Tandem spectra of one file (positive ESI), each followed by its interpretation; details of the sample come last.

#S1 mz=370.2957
• 109.1032 ; intensité 671
• 121.0660 ; intensité 615
• 127.1482 ; intensité 1208 [C9H19+]
• 133.0868 ; intensité 652
• 165.0882 ; intensité 619
• 209.1240 ; intensité 445
• 227.1282 ; intensité 10000 [C12H19O4+ loss of C9H21N]
• 228.1303 ; intensité 601
• 324.3252 ; intensité 1089
• 329.1936 ; intensité 511
• 353.2671 ; intensité 941 [C21H37O4+ loss of NH3]
• 368.1863 ; intensité 441
• 370.2914 ; intensité 522 [C21H40NO4+ precursor]
Result: Ion formula probably C21H40NO4+. Estimated probability 0.54. RT = 406 s

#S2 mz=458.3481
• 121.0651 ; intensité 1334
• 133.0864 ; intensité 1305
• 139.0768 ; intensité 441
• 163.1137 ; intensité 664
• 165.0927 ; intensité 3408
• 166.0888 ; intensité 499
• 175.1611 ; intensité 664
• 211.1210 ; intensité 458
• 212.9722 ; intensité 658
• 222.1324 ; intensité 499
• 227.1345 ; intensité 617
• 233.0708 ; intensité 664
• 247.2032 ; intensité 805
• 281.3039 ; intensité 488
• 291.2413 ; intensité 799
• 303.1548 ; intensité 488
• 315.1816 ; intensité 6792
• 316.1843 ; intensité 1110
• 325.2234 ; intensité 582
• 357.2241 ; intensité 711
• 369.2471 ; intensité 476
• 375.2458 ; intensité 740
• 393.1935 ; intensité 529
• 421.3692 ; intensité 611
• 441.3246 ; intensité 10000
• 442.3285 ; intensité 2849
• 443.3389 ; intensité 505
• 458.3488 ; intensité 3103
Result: The ion is C25H48NO6+. This scan alone may not settle the call. RT = 406 s

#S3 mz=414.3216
• 89.0577 ; intensité 898
• 107.9622 ; intensité 457
• 109.0668 ; intensité 457
• 121.0682 ; intensité 1353
• 133.0836 ; intensité 408
• 146.0107 ; intensité 482
• 165.0894 ; intensité 1776
• 189.0887 ; intensité 462
• 209.1184 ; intensité 651 [C12H17O3+]
• 227.1305 ; intensité 668
• 247.2063 ; intensité 1302
• 248.2085 ; intensité 623
• 271.1540 ; intensité 10000 [C14H23O5+ loss of C9H21N]
• 272.1562 ; intensité 453
• 286.1334 ; intensité 536
• 297.1574 ; intensité 441
• 397.2970 ; intensité 4265 [C23H41O5+ loss of NH3]
• 398.3193 ; intensité 882
Result: Likely formula C23H40O5 ([M+NH4]+, ion C23H44NO5+). This scan alone may not settle the call. Estimated probability 0.92. RT = 406 s.
Possible structures for C23H40O5 [M+NH4]+ (probability): CCCCCCC(C)(C)c1ccc(OCCOCCOCCOCCO)cc1: 37%; other: 63%

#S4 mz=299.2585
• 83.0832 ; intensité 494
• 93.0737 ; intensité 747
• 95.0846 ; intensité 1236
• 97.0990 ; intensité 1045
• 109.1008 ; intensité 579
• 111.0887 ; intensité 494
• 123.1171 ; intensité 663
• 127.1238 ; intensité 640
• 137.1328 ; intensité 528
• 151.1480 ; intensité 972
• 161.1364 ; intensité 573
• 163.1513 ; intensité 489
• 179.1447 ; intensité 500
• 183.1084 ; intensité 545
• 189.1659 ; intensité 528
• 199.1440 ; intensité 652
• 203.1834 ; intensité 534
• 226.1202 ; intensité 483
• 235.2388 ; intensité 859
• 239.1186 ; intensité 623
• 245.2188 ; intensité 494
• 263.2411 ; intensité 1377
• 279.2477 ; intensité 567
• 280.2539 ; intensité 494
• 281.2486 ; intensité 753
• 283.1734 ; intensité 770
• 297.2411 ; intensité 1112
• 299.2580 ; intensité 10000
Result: Ion formula probably C18H35O3+. RT = 410 s

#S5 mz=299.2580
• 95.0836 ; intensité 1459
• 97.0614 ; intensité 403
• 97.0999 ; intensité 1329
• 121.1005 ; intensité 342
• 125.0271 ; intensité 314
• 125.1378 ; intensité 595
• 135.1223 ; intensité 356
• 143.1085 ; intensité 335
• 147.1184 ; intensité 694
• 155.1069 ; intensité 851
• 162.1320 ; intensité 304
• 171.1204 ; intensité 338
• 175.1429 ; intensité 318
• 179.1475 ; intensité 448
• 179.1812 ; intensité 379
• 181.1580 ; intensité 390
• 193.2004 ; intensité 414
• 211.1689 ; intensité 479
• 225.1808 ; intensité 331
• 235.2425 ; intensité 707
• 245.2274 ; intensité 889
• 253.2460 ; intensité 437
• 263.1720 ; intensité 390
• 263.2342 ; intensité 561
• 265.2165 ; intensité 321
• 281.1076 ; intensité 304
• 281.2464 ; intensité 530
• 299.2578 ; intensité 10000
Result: The ion is C18H35O3+. RT = 410 s

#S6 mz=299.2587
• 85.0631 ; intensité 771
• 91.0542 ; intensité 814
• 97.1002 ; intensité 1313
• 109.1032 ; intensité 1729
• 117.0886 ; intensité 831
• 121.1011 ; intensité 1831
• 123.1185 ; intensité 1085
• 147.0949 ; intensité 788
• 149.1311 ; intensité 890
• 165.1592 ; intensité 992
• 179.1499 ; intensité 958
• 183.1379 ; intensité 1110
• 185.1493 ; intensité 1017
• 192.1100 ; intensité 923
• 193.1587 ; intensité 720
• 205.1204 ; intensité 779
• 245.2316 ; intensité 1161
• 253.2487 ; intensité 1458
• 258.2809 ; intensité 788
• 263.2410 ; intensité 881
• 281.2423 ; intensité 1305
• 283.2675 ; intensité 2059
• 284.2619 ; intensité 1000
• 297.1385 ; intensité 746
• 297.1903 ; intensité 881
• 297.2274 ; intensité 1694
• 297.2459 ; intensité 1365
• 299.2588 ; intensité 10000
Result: Ion formula probably C18H35O3+. RT = 412 s

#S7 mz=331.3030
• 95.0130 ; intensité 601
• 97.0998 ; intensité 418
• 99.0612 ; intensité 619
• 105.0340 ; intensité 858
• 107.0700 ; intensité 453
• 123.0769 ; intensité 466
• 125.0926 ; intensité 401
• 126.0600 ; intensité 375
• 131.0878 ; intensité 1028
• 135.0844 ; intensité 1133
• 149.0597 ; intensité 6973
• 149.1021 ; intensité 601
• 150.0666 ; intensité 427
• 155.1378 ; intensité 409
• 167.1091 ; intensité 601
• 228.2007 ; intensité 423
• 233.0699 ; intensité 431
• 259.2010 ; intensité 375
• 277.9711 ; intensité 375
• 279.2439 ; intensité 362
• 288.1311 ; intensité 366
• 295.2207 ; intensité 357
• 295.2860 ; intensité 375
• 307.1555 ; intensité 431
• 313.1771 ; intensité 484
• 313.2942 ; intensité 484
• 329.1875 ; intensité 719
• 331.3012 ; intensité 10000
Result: By mass alone: 107.0700 C4H11O3+, 95.0130 C5H3O2+. RT = 414 s

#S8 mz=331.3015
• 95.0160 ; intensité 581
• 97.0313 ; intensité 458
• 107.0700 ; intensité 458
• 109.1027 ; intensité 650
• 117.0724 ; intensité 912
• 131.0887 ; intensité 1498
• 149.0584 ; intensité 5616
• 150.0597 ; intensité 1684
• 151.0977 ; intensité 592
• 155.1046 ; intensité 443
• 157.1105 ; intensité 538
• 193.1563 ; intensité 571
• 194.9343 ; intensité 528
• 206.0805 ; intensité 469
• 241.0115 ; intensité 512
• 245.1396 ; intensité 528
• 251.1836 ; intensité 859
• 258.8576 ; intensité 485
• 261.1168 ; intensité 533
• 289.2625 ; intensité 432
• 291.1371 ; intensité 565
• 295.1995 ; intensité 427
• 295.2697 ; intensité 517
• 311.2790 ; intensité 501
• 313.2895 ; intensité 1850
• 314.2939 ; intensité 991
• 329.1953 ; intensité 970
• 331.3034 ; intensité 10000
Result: Losses from the precursor: H2O to 313.2895. By mass alone: 107.0700 C4H11O3+. RT = 415 s

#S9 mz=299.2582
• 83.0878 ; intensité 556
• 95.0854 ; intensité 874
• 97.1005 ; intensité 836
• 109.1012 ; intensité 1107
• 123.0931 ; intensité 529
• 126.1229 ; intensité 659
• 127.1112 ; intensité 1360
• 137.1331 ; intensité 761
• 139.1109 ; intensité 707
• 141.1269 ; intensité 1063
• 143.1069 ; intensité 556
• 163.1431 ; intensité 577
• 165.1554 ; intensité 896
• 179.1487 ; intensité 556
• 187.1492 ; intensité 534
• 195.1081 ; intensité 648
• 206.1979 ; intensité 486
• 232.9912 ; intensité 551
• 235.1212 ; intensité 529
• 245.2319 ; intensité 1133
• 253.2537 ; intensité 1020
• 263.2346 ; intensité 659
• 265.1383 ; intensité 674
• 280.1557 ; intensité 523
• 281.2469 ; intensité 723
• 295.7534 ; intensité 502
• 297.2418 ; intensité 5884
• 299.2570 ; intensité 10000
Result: The ion is C18H35O3+. RT = 415 s

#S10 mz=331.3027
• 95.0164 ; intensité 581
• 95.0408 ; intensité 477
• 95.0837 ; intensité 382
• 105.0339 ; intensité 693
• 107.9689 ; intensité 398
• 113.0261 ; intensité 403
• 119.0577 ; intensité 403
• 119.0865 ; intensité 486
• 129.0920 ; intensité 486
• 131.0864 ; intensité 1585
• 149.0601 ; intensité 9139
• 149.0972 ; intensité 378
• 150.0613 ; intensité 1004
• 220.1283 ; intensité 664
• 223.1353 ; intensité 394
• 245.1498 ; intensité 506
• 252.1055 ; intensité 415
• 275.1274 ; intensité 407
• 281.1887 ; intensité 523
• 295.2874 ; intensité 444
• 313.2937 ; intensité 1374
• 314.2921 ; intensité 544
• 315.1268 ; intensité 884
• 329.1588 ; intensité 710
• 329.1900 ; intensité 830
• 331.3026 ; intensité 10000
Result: Losses from the precursor: H2O to 313.2937. By mass alone: 131.0864 C10H11+, 129.0920 C7H13O2+, 119.0865 C9H11+. RT = 416 s

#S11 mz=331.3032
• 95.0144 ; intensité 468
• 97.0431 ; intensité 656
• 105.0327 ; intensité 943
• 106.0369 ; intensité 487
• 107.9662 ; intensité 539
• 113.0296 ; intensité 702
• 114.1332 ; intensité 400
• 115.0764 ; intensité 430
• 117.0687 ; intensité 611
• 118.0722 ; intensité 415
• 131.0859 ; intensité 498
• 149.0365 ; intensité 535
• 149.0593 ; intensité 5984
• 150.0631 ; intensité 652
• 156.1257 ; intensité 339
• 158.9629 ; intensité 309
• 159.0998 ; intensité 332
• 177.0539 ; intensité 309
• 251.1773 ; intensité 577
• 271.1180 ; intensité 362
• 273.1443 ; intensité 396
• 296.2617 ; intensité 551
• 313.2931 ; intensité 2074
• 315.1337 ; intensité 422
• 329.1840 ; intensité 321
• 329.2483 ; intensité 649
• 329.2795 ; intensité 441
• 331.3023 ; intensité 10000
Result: Losses from the precursor: H2O to 313.2931. By mass alone: 131.0859 C10H11+, 115.0764 C6H11O2+. RT = 417 s

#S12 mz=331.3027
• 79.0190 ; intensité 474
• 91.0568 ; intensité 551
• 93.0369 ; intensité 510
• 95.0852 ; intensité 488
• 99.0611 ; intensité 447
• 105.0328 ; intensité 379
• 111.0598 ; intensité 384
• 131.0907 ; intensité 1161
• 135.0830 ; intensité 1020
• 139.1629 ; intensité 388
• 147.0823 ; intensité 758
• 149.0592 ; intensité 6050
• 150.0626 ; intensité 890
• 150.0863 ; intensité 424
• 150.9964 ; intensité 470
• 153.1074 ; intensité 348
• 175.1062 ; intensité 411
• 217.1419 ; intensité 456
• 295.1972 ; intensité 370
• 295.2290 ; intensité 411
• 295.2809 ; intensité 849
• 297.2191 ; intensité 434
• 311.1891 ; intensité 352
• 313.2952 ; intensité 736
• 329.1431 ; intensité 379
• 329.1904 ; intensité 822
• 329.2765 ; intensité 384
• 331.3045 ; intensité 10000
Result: Losses from the precursor: 2 H2O to 295.2809. By mass alone: 95.0852 C7H11+, 79.0190 C5H3O+. RT = 418 s

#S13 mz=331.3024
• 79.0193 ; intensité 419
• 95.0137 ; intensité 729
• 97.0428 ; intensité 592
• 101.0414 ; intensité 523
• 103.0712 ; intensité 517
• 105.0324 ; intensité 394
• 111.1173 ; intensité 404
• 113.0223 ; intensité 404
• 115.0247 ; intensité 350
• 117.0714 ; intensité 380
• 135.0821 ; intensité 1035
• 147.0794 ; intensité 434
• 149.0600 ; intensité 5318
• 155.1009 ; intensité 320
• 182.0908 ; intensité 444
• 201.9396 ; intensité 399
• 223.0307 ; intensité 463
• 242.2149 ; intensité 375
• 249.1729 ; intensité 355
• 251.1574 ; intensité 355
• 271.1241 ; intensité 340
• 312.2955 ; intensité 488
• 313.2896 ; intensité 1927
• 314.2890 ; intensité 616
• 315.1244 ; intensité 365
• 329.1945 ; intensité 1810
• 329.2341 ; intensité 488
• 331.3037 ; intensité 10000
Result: By mass alone: 111.1173 C8H15+, 95.0137 C5H3O2+. RT = 419 s

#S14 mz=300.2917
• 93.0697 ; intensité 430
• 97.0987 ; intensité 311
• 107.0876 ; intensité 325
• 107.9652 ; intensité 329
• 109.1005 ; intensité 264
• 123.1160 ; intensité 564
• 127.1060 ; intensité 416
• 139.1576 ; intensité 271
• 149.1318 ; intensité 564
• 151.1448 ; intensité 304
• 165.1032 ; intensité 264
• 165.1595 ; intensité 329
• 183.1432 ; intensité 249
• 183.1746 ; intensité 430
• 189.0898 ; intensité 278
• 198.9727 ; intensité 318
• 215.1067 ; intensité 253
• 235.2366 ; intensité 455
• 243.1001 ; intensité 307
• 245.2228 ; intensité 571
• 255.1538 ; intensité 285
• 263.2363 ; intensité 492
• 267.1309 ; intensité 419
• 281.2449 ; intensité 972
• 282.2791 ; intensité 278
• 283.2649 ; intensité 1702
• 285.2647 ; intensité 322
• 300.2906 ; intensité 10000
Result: The ion is C18H38NO2+. This scan alone may not settle the call. RT = 423 s

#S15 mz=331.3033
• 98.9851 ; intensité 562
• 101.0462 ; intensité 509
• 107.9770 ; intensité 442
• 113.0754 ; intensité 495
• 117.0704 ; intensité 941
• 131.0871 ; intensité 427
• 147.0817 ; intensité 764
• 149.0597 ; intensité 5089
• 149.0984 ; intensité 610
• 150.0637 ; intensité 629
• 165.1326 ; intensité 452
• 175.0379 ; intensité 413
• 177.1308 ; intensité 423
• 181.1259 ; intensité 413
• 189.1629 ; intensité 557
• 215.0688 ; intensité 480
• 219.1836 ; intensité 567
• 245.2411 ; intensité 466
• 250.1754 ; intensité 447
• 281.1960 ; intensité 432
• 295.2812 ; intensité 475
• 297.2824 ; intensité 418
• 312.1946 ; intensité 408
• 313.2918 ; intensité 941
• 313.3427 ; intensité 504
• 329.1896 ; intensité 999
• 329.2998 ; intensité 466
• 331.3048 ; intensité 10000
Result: Losses from the precursor: H2O to 313.2918. By mass alone: 117.0704 C9H9+. RT = 423 s

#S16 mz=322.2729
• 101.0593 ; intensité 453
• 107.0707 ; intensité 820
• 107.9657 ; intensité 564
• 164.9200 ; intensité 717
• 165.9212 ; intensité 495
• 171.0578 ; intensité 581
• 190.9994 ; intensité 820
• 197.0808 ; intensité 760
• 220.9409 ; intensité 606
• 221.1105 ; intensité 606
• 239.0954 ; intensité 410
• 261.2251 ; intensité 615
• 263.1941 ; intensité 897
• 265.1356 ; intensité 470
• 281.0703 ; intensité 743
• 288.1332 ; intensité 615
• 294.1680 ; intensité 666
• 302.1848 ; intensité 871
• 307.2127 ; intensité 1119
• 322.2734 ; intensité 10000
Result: Ion formula probably C18H37NNaO2+. This ion alone may not settle the call. RT = 424 s

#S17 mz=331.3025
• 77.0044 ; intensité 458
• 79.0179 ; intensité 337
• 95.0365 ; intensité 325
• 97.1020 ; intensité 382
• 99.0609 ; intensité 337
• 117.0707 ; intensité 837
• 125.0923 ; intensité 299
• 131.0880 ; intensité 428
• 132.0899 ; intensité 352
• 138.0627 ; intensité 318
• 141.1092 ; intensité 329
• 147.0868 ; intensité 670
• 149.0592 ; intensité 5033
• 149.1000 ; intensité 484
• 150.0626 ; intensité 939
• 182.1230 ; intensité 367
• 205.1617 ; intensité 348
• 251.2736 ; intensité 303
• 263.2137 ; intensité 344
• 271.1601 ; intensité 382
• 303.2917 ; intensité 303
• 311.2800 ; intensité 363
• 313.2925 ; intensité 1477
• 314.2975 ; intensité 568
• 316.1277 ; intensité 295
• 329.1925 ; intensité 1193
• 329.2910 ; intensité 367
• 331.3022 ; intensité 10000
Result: Losses from the precursor: H2O to 313.2925. By mass alone: 117.0707 C9H9+, 97.1020 C7H13+, 79.0179 C5H3O+. RT = 424 s

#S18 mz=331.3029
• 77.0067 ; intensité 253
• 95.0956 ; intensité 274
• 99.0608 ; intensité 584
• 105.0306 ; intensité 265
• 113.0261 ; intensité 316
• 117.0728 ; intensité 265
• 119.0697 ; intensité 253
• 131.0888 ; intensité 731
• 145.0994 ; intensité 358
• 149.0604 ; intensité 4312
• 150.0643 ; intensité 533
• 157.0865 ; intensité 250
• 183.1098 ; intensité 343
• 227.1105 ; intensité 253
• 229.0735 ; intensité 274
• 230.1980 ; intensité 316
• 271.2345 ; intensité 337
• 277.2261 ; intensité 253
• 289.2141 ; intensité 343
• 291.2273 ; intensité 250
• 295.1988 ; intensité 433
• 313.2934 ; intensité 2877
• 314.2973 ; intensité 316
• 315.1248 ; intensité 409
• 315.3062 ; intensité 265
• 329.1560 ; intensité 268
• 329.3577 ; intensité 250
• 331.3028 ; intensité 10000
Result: Losses from the precursor: H2O to 313.2934. By mass alone: 119.0697 C5H11O3+. RT = 427 s

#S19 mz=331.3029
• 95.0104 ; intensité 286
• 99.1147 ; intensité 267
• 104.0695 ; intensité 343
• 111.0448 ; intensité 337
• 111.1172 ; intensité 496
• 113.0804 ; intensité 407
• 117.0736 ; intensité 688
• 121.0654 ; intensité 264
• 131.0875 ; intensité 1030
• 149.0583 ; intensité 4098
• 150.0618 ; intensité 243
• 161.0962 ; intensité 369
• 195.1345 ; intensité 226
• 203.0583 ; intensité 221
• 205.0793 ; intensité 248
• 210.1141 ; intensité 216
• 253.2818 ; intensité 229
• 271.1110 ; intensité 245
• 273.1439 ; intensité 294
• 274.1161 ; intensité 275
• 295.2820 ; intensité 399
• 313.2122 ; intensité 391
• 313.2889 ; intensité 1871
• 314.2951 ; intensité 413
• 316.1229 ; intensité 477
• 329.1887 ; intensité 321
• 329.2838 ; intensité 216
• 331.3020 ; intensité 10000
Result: By mass alone: 121.0654 C8H9O+, 111.1172 C8H15+, 111.0448 C6H7O2+, 104.0695 C4H10NO2+. RT = 429 s

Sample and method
MS platform: maXis
Run type: blank
Project: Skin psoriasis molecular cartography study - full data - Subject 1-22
Tags: Skin, Psoriasis
